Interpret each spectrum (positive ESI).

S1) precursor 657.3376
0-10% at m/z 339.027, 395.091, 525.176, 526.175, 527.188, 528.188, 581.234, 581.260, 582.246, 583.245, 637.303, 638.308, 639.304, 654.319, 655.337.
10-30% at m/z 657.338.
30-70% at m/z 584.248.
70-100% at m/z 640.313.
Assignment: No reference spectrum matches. Formula candidates: C35H49N2O10+ (score 0.29, explains 69%). Neutral losses: NH3 to 640.313. It comes off at 2.7 min.

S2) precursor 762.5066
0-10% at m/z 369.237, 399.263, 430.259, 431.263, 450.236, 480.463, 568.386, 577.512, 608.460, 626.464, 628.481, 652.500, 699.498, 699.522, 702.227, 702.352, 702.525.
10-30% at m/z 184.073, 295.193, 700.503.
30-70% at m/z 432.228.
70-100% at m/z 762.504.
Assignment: Tentative composition C43H73NO8P+. This spectrum alone may not be enough to confirm it. It comes off at 2.9 min.
Fragment ions: 184.073 = C5H15NO4P+ | 295.193 = C17H27O4+ | 700.503 = C42H71NO5P+ (CH2O3 lost) | 762.504 = precursor

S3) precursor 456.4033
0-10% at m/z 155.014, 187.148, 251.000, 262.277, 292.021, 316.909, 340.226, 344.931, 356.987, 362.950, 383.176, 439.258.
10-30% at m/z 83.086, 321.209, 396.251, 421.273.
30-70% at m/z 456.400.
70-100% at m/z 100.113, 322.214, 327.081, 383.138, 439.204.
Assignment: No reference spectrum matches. Formula: undetermined. Fragments with one fitting formula: 100.113 C6H14N+, 83.086 C6H11+. It comes off at 3.0 min.

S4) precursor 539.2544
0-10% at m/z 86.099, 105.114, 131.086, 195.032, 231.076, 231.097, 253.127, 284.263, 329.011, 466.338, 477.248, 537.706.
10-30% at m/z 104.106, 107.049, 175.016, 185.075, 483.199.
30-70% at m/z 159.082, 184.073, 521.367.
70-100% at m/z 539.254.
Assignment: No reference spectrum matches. Formula: undetermined. Fragments with one fitting formula: 131.086 C10H11+, 105.114 C3H13N4+, 104.106 C5H14NO+. It comes off at 3.0 min.

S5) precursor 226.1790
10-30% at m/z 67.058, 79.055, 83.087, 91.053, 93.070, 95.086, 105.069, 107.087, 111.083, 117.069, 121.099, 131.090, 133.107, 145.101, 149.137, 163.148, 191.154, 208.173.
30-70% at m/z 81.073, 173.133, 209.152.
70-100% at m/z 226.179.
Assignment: Composition C13H24NO2+; not identified further. This scan alone may not settle the call. It comes off at 3.1 min.

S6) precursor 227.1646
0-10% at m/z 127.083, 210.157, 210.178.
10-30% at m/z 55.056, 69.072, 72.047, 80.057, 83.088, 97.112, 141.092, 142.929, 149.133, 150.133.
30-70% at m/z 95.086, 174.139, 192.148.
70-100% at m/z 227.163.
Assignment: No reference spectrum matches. Formula: undetermined. Fragments with one fitting formula: 149.133 C11H17+, 95.086 C7H11+, 55.056 C4H7+. It comes off at 3.4 min.

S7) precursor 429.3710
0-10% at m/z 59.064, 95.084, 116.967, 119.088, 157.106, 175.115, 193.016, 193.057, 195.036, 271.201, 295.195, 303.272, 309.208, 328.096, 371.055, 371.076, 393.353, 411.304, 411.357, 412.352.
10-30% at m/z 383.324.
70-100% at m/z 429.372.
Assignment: Tentative composition C29H49O2+. It comes off at 4.5 min.

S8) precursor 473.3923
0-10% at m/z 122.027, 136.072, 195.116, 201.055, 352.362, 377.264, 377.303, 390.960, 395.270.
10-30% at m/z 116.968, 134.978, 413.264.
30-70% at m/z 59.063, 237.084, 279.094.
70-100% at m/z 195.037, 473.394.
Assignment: Tentative composition C26H53N2O5+. This ion alone may not settle the call. Some main peaks are unassigned, so the spectrum may be mixed. It comes off at 4.5 min.

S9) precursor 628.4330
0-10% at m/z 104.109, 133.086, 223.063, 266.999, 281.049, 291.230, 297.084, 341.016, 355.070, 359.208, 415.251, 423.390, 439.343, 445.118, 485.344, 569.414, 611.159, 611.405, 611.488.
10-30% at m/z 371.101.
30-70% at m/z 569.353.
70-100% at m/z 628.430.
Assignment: Composition C32H64NNaO7P+; not identified further. It comes off at 4.5 min.

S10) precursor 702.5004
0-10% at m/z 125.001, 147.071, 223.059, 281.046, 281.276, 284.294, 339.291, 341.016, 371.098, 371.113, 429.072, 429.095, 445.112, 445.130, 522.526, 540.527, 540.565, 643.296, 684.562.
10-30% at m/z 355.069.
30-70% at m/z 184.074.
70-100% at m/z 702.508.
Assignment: Tentatively the lipid PC 30:2 (C38H72NO8P, [M+H]+). It comes off at 5.2 min.
Fragment ions: 125.001 = C2H6O4P+ | 184.074 = C5H15NO4P+ | 284.294 = C18H38NO+ | 339.291 = C21H39O3+ | 522.526 = C34H68NO2+ | 702.508 = precursor

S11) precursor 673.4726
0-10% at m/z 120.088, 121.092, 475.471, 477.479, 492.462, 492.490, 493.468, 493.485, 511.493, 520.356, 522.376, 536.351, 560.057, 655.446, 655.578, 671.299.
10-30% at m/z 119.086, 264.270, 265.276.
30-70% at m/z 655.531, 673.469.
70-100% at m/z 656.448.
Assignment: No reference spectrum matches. Formula: undetermined. Neutral losses: NH3 to 656.448. Fragments with one fitting formula: 119.086 C9H11+. It comes off at 5.4 min.

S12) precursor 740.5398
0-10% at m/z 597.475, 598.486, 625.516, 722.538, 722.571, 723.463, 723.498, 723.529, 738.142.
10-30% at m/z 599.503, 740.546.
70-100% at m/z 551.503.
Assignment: Tentative composition C38H79NO10P+. It comes off at 5.8 min.
Fragment ions: 551.503 = C35H67O4+ | 598.486 = C31H69NO7P+ | 625.516 = C34H74O7P+ | 740.546 = precursor

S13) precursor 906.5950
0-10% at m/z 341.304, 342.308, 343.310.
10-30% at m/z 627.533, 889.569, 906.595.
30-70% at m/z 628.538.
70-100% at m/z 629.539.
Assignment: Tentative composition C47H87NO13P+. The selected precursor is its M+2 isotope peak. It comes off at 5.8 min.

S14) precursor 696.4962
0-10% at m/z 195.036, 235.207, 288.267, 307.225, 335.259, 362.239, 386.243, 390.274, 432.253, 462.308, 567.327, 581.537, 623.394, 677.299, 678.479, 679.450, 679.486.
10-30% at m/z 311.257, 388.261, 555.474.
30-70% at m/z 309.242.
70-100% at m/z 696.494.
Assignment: Likely the lipid PE O-34:5 (C39H70NO7P, [M+H]+). It comes off at 6.0 min.
Fragment ions: 309.242 = C19H33O3+ | 311.257 = C19H35O3+ | 388.261 = C20H39NO4P+ | 432.253 = C21H39NO6P+ | 696.494 = precursor

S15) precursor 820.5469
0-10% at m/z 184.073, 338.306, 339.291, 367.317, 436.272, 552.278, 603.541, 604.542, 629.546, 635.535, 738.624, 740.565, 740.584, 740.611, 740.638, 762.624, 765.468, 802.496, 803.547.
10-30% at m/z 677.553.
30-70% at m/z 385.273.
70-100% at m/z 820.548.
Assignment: Tentative composition C46H79NO9P+. This ion alone may not settle the call. It comes off at 6.1 min.
Fragment ions: 184.073 = C5H15NO4P+ | 338.306 = C21H40NO2+ | 339.291 = C21H39O3+ | 436.272 = C24H38NO6+ | 552.278 = C28H43NO8P+ | 740.584 = C46H78NO6+ (HPO3 lost) | 820.548 = precursor

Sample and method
Source: Mus musculus
Sample metadata: time: 36 weeks of age; treatment: high-fat diet (54% kcal lard); genotype: wild type; strain: BKS (C57BLKS/J); method: QTOF positive mode; material: sciatic nerve
Study: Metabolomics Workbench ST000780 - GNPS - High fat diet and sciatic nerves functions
